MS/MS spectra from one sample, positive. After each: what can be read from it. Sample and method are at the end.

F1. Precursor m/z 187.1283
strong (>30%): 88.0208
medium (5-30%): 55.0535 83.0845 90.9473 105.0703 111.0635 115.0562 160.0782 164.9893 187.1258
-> Ion formula probably C9H19N2S+. The call may need more than this one scan. Some main peaks are unassigned, so the spectrum may be mixed. Observed at 4.8 min.

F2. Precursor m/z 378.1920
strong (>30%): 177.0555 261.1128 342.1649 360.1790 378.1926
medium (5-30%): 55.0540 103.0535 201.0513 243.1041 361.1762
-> C20H28NO6+; most likely C20H27NO6 as [M+H]+. No structure assigned. This scan alone may not settle the call. Observed at 4.6 min.
Assigned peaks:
378.1926 = C20H28NO6+ precursor
360.1790 = C20H26NO5+ (H2O lost)
261.1128 = C15H17O4+ (C5H11NO2 lost)
243.1041 = C18H13N+•
177.0555 = C10H9O3+
103.0535 = C8H7+
55.0540 = C4H7+

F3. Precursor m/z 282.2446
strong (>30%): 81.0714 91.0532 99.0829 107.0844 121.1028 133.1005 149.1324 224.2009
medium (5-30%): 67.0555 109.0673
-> Ion formula probably C17H32NO2+. Observed at 4.3 min.

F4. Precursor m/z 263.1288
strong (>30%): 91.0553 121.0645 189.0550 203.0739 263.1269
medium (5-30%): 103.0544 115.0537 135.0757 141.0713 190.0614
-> Fragments with one fitting formula: 115.0537 C9H7+, 103.0544 C8H7+. Observed at 4.3 min.

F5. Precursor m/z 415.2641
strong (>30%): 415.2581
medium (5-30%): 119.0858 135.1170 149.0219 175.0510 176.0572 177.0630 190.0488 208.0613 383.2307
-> Fragments with one fitting formula: 135.1170 C10H15+, 119.0858 C9H11+. Observed at 4.7 min.

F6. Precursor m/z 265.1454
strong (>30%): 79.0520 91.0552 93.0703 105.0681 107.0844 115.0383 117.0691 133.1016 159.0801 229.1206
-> The ion is C15H21O4+. Observed at 4.5 min.

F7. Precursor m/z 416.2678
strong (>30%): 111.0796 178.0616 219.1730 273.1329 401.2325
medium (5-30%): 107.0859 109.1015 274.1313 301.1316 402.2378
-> Ion formula probably C21H38NO7+. Observed at 4.3 min.
Assigned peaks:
273.1329 = C13H21O6+ (C8H17NO lost)
219.1730 = C15H23O+ (C6H15NO6 lost)
178.0616 = C10H10O3+•
111.0796 = C7H11O+
109.1015 = C8H13+
107.0859 = C8H11+

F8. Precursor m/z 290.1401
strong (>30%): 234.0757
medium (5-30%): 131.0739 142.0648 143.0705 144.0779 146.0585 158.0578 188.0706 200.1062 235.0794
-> C16H20NO4+; most likely C16H19NO4 as [M+H]+. No structure assigned. Observed at 4.7 min.
Assigned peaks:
234.0757 = C12H12NO4+ (C4H8 lost)
200.1062 = C13H14NO+ (C3H6O3 lost)
188.0706 = C11H10NO2+ (C5H10O2 lost)
143.0705 = C7H11O3+ (C9H9NO lost)
142.0648 = C10H8N+ (C6H12O4 lost)

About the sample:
Organism: Stachybotrys
Mass spectrometer: Xevo G2 Q-Tof
Title: Stachybotrys at
